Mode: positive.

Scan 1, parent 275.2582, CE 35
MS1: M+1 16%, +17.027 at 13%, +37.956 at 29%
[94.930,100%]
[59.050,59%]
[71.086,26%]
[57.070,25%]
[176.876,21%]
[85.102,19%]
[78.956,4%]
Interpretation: Likely formula C16H34O3 ([M+H]+, ion C16H35O3+). Confidence 0.98. Retention 430 s.
Chance of each structure for C16H34O3 [M+H]+: 1-(1-decoxypropan-2-yloxy)propan-2-ol, CCCCCCCCCCOCC(C)OCC(C)O 0.17; 2-(2-decoxypropoxy)propan-1-ol, CCCCCCCCCCOC(C)COC(C)CO 0.04; none of these 0.79
Peak formulas, by exact mass: 57.070 C4H9+; 59.050 C3H7O+; 71.086 C5H11+; 85.102 C6H13+ (loss of C10H22O3)

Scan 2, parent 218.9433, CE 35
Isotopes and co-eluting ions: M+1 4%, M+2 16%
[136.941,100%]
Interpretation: Probably not a sample metabolite as such: salt cluster ion, C2H6O6PNaK+. Confidence 0.97. Retention 430 s.

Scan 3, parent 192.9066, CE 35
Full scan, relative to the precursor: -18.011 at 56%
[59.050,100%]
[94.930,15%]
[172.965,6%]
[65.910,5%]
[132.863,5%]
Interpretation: Neutral losses: H3PO4 to 94.930. Retention 430 s.

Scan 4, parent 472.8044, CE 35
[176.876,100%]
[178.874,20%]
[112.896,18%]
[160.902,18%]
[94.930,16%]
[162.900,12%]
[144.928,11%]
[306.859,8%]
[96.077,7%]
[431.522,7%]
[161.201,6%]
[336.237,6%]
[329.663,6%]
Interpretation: Reads as inorganic or metal-containing ion. Confidence 0.80. The spectrum may be mixed. Retention 430 s.

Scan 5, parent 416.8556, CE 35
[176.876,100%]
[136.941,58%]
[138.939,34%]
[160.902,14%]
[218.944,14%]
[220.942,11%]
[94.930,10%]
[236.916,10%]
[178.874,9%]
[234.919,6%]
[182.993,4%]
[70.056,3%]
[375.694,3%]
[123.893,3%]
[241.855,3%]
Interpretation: Reads as inorganic or metal-containing ion. Confidence 0.80. The spectrum may be mixed. Retention 431 s.

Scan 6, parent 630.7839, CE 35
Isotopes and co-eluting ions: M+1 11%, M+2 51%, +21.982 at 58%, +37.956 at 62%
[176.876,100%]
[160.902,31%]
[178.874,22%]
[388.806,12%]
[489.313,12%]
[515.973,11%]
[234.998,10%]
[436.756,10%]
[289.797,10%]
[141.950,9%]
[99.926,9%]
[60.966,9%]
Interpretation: Reads as inorganic or metal-containing ion. Confidence 0.65. Retention 431 s.

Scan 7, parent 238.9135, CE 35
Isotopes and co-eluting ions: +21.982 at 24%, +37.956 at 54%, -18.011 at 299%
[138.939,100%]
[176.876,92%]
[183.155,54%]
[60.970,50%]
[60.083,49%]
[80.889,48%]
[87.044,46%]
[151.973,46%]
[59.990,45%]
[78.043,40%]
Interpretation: Reads as inorganic or metal-containing ion. A better scan would help confirm this. Confidence 0.78. Retention 431 s.

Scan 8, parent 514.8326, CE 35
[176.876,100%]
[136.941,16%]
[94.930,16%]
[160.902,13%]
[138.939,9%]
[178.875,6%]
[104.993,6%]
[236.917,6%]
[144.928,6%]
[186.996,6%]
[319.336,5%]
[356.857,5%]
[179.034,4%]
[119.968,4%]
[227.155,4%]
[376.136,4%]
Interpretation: Reads as inorganic or metal-containing ion. Confidence 0.80. The spectrum may be mixed. Retention 431 s.

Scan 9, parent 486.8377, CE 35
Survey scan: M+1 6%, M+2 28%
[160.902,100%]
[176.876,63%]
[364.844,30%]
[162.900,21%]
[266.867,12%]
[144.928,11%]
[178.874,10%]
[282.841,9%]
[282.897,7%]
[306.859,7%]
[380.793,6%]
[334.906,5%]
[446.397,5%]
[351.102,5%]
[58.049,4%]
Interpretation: Reads as inorganic or metal-containing ion. Confidence 0.80. Retention 431 s.

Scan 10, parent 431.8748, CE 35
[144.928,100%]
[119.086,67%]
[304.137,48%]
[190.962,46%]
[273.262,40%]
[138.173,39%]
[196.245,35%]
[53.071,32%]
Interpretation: Reads as inorganic or metal-containing ion. A better scan would help confirm this. Confidence 0.78. Retention 431 s.

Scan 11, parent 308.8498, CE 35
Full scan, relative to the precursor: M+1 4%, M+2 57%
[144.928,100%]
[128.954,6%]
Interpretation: Reads as inorganic or metal-containing ion. A better scan would help confirm this. Confidence 0.78. Retention 431 s.

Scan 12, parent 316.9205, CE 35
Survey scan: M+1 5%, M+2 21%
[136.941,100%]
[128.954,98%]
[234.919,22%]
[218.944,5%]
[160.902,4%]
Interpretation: Reads as inorganic or metal-containing ion. Confidence 0.80. Retention 432 s.

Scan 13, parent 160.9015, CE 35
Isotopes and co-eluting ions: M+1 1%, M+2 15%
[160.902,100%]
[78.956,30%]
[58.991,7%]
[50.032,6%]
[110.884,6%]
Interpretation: Reads as inorganic or metal-containing ion. Confidence 0.65. Retention 432 s.

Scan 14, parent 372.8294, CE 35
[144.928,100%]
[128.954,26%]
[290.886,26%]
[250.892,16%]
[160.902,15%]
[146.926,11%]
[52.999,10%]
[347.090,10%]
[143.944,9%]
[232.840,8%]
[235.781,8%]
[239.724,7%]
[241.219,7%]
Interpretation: Reads as inorganic or metal-containing ion. Confidence 0.80. The spectrum may be mixed. Retention 432 s.

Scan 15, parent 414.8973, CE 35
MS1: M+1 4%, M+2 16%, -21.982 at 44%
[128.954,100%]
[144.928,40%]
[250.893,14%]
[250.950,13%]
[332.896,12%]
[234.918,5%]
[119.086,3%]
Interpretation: Reads as inorganic or metal-containing ion. Confidence 0.80. Retention 432 s.

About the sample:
Sample origin: Vibrio cholerae
Mass spectrometer: Thermo Fusion Orbitrap
Method: hilic pos
Strain: N16961 background
Material: bacterial cells
Sample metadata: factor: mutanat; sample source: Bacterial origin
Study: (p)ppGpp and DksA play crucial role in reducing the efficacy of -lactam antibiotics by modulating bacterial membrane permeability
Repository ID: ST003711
